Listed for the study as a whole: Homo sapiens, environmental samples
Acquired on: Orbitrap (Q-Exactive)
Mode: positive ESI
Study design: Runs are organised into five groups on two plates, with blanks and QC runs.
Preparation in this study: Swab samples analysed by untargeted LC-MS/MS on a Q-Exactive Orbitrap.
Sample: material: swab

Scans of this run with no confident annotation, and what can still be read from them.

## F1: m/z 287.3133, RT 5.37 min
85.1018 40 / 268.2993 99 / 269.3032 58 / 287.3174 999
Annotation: Best ion formula, uncertain: C18H40NO+. The selected precursor is its M+1 isotope peak.

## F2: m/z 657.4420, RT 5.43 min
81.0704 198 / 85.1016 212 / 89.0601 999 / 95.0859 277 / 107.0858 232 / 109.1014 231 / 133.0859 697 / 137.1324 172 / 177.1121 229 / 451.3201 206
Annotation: Best ion formula, uncertain: C33H61N4O9+. This ion alone may not settle the call.
Annotated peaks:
m/z 81.0704 C6H9+
m/z 85.1016 C6H13+
m/z 95.0859 C7H11+
m/z 107.0858 C8H11+
m/z 109.1014 C8H13+
m/z 137.1324 C10H17+
m/z 451.3201 C30H43O3+

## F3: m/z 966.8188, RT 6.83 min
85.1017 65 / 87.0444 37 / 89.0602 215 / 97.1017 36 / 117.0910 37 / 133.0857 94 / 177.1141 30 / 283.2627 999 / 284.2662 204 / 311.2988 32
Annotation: By mass alone: 89.0602 C4H9O2+, 85.1017 C6H13+. No formula scored well. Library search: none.

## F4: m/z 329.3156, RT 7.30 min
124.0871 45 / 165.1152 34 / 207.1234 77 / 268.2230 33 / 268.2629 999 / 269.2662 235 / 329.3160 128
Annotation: C19H41N2O2+; most likely C19H40N2O2 as [M+H]+. No structure assigned.
Annotated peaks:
m/z 268.2629 C17H34NO+ (loss of C2H7NO)
m/z 329.3160 C19H41N2O2+ (precursor)
Candidates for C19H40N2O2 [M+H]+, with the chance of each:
41% N,N-dimethyl-3-(tetradecanoylamino)propan-1-amine oxide, CCCCCCCCCCCCCC(=O)NCCC[N+](C)(C)[O-]
59% other

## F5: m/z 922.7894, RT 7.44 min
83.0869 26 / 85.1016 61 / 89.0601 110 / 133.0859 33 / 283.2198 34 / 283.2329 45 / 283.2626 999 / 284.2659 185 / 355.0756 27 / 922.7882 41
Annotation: By mass alone: 89.0601 C4H9O2+, 85.1016 C6H13+. No formula scored well. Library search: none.

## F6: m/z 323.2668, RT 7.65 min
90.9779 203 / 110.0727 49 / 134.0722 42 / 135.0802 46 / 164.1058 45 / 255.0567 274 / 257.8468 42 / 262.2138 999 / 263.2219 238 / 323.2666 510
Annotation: Likely lauramidopropyl dimethylamine oxide, CCCCCCCCCCCC(=O)NCCC[N+](C)(C)[O-] or a close isomer (C17H36N2O2, [M+Na]+). Likely class: Fatty Acyls. This ion alone may not settle the call.
Annotated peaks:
m/z 135.0802 C9H11O+
m/z 262.2138 C15H29NNaO+ (loss of C2H7NO)
m/z 323.2666 C17H36N2NaO2+ (precursor)

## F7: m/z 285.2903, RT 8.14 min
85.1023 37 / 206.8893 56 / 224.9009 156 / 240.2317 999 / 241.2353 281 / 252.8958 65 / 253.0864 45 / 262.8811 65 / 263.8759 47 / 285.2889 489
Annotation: C17H37N2O+; most likely C17H36N2O as [M+H]+. No structure assigned.
Annotated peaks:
m/z 240.2317 C15H30NO+ (loss of C2H7N)
m/z 285.2889 C17H37N2O+ (precursor)
Candidates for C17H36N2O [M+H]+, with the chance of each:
30% N-[3-(Dimethylamino)propyl]dodecanamide, CCCCCCCCCCCC(=O)NCCCN(C)C
4% N-[2-(dimethylamino)ethyl]tridecanamide, CCCCCCCCCCCCC(=O)NCCN(C)C
66% other
